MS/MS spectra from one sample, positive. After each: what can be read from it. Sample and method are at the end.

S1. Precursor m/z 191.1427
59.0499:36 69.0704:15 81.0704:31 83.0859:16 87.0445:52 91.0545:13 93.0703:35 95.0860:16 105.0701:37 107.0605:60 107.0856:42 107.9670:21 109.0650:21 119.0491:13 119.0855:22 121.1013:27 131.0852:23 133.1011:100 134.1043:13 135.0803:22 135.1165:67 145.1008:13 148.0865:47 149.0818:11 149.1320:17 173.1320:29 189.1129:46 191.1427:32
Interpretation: Low-mass fragments fit 135.1165 C10H15+, 133.1011 C10H13+, 131.0852 C10H11+, 121.1013 C9H13+, 119.0855 C9H11+, 109.0650 C7H9O+, 107.0856 C8H11+, 105.0701 C8H9+, 95.0860 C7H11+, 93.0703 C7H9+, 91.0545 C7H7+, 83.0859 C6H11+, 81.0704 C6H9+, 69.0704 C5H9+, 59.0499 C3H7O+. RT 15.7 min.

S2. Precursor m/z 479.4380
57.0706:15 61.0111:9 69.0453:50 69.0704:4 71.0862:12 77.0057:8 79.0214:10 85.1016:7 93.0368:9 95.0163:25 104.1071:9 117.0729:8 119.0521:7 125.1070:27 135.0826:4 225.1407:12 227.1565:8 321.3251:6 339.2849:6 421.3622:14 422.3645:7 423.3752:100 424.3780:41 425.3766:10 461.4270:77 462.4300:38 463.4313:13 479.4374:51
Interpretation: Low-mass fragments fit 125.1070 C7H13N2+, 104.1071 C5H14NO+, 85.1016 C6H13+, 71.0862 C5H11+, 69.0453 C3H5N2+, 57.0706 C4H9+. RT 15.7 min.

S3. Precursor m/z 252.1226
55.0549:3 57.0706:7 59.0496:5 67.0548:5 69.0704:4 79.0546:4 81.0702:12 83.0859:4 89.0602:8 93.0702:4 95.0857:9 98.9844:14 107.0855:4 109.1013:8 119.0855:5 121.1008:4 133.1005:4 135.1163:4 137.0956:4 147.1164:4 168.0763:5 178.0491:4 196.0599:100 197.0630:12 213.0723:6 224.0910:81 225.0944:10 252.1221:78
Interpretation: Low-mass fragments fit 119.0855 C9H11+, 109.1013 C8H13+, 95.0857 C7H11+, 89.0602 C4H9O2+, 81.0702 C6H9+, 67.0548 C5H7+, 57.0706 C4H9+. RT 15.6 min.

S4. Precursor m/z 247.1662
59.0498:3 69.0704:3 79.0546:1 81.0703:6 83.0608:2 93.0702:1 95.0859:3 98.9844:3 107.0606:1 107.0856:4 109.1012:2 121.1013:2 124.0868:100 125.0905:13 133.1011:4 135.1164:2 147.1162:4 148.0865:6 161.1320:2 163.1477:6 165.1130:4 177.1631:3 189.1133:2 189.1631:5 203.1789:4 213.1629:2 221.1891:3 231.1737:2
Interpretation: Possibly a dimer of the ion at 124.0868. Low-mass fragments fit 124.0868 C6H10N3+, 81.0703 C6H9+. RT 15.6 min.

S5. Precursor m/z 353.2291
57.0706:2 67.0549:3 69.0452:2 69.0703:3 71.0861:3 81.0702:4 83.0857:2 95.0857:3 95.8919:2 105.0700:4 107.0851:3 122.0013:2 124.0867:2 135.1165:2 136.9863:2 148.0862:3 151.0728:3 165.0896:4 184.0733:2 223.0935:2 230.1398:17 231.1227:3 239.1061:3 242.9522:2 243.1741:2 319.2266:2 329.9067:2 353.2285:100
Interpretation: Low-mass fragments fit 124.0867 C6H10N3+, 105.0700 C8H9+, 95.0857 C7H11+, 83.0857 C6H11+, 81.0702 C6H9+, 71.0861 C5H11+, 69.0703 C5H9+, 69.0452 C3H5N2+, 67.0549 C5H7+, 57.0706 C4H9+. RT 15.6 min.

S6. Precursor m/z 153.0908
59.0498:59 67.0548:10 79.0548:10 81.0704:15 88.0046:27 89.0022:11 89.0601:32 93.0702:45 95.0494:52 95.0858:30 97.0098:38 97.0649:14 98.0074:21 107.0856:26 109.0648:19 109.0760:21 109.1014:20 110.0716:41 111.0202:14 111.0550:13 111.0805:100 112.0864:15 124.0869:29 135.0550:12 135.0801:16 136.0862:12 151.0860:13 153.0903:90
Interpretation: Low-mass fragments fit 124.0869 C6H10N3+, 111.0805 C7H11O+, 111.0550 C5H7N2O+, 110.0716 C5H8N3+, 109.1014 C8H13+, 109.0760 C6H9N2+, 109.0648 C7H9O+, 107.0856 C8H11+, 97.0649 C6H9O+, 95.0858 C7H11+, 95.0494 C6H7O+, 93.0702 C7H9+, 89.0601 C4H9O2+, 81.0704 C6H9+, 79.0548 C6H7+, 67.0548 C5H7+, 59.0498 C3H7O+. Commonly read as 110.0716 (histidine immonium), 89.0601 (polyethylene glycol unit), though other structures fit. RT 15.7 min.

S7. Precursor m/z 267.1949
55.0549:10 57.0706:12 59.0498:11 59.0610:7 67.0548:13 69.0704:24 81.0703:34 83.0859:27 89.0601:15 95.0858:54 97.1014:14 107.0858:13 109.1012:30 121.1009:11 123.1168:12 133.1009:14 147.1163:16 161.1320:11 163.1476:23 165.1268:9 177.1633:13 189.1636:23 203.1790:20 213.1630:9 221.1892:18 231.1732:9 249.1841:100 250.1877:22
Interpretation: Low-mass fragments fit 133.1009 C10H13+, 123.1168 C9H15+, 121.1009 C9H13+, 109.1012 C8H13+, 107.0858 C8H11+, 97.1014 C7H13+, 95.0858 C7H11+, 89.0601 C4H9O2+, 83.0859 C6H11+, 81.0703 C6H9+, 69.0704 C5H9+, 67.0548 C5H7+, 59.0610 C2H7N2+, 59.0498 C3H7O+, 57.0706 C4H9+, 55.0549 C4H7+. Commonly read as 89.0601 (polyethylene glycol unit), though other structures fit. RT 15.6 min.

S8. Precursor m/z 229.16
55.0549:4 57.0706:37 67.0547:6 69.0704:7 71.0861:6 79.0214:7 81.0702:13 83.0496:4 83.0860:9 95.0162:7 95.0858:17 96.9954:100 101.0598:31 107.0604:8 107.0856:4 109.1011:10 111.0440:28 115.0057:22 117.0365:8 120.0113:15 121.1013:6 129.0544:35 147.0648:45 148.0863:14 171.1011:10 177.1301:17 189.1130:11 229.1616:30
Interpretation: Low-mass fragments fit 121.1013 C9H13+, 109.1011 C8H13+, 95.0858 C7H11+, 83.0860 C6H11+, 81.0702 C6H9+, 71.0861 C5H11+, 69.0704 C5H9+, 67.0547 C5H7+, 57.0706 C4H9+. RT 15.6 min.

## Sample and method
Sample origin: Streptomyces griseoflavus
Acquired on: Q Exactive
Preparation in this study: LC-purified hormaomycin analysed on a Q Exactive mass spectrometer.
Material: hormaomycin (LC purified)
Run type: standard
Method: Q Exactive
Strain: W384
Dataset: hormaomycin (Streptomyces griseoflavus W384)
Accession: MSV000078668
